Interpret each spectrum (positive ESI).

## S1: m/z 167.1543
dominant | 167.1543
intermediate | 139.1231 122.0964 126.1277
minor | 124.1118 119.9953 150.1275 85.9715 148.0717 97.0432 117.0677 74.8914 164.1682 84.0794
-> Unassigned. Retention 82.3 min.

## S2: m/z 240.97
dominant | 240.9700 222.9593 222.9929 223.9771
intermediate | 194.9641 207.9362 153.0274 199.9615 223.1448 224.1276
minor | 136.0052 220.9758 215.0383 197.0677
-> Reads as inorganic or metal-containing ion. Estimated probability 0.80. Retention 82.7 min.

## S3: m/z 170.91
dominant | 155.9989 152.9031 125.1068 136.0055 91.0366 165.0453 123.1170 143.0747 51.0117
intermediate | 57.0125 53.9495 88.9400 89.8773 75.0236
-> Unknown. Retention 82.7 min.

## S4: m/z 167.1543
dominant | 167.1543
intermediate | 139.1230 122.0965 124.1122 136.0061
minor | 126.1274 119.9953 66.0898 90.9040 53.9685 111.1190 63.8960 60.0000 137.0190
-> Not annotated. Retention 83.4 min.

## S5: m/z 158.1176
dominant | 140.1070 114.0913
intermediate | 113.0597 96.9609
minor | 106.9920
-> Not annotated. Retention 83.6 min.

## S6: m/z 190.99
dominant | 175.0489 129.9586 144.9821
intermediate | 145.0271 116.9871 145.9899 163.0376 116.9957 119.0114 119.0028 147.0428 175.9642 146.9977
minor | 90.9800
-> Reads as inorganic or metal-containing ion. Estimated probability 0.80. Retention 83.9 min.

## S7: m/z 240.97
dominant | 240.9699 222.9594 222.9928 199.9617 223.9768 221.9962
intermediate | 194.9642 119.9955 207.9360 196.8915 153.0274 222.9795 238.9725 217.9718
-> Reads as inorganic or metal-containing ion. Estimated probability 0.80. Retention 83.9 min.

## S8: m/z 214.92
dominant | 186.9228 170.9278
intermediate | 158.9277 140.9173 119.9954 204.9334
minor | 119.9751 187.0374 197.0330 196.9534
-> Reads as inorganic or metal-containing ion. Estimated probability 0.80. Retention 84.0 min.

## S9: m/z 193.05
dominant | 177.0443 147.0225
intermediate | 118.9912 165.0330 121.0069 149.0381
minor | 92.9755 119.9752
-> Reads as metal adduct ion. Estimated probability 0.74. Retention 84.1 min.

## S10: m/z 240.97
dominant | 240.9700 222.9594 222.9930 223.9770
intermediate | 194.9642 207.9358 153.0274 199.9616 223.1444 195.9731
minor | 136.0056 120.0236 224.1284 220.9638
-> Reads as inorganic or metal-containing ion. Estimated probability 0.80. Retention 84.7 min.

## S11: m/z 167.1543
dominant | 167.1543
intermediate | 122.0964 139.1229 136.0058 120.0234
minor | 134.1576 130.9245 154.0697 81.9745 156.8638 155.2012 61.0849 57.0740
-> No confident match or formula. Retention 84.8 min.

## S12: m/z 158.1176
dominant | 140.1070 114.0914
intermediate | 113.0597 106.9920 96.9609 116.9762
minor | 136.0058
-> Unknown. Retention 85.9 min.

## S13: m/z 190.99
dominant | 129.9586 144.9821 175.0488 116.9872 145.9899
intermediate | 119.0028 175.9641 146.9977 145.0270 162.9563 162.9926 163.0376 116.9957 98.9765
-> Reads as inorganic or metal-containing ion. Estimated probability 0.80. Retention 86.0 min.

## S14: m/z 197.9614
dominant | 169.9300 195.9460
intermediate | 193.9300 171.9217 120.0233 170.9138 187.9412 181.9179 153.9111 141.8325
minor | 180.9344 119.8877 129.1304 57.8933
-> Reads as inorganic or metal-containing ion. Estimated probability 0.80. Retention 86.4 min.

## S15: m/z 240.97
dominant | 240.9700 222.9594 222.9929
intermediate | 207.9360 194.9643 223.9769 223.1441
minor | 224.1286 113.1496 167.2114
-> Reads as inorganic or metal-containing ion. Estimated probability 0.80. Retention 86.5 min.

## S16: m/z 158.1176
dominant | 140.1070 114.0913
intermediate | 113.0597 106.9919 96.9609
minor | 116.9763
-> No annotation. Retention 86.5 min.

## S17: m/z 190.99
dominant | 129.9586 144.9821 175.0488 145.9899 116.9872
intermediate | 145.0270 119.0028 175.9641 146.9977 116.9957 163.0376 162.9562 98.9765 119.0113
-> Reads as inorganic or metal-containing ion. Estimated probability 0.80. Retention 86.8 min.

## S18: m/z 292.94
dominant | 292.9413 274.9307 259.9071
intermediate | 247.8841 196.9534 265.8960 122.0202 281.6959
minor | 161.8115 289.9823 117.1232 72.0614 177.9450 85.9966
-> Reads as inorganic or metal-containing ion. Estimated probability 0.80. Retention 87.0 min.

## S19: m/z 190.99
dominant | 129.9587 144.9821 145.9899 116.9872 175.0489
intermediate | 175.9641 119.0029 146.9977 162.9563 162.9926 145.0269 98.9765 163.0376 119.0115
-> Reads as inorganic or metal-containing ion. Estimated probability 0.80. Retention 87.6 min.

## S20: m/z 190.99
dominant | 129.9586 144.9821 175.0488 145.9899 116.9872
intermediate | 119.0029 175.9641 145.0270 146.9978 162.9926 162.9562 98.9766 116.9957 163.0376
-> Reads as inorganic or metal-containing ion. Estimated probability 0.80. Retention 88.4 min.

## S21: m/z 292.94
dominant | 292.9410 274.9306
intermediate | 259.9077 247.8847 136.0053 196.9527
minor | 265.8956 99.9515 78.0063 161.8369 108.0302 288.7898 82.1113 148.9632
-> Reads as inorganic or metal-containing ion. Estimated probability 0.80. Retention 88.6 min.

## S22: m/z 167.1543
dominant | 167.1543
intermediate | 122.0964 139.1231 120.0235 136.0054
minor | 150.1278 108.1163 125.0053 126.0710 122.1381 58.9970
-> No confident match or formula. Retention 88.8 min.

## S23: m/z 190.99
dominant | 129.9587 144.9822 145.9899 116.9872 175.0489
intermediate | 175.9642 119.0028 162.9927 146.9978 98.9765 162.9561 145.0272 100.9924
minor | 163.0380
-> Reads as inorganic or metal-containing ion. Estimated probability 0.80. Retention 90.0 min.

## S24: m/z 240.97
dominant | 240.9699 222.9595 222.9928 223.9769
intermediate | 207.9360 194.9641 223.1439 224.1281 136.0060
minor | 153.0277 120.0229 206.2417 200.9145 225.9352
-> Reads as inorganic or metal-containing ion. Estimated probability 0.80. Retention 90.8 min.

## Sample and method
Source given for the study: environmental samples
Mass spectrometer: LTQ Orbitrap Velos Pro
Material: stream water
Microcosm type: abiotic
Setting: East Elk stream
Health: hydraulic fracturing unimpacted
Treatment: DBNPA biocide
Time: day 7
Study: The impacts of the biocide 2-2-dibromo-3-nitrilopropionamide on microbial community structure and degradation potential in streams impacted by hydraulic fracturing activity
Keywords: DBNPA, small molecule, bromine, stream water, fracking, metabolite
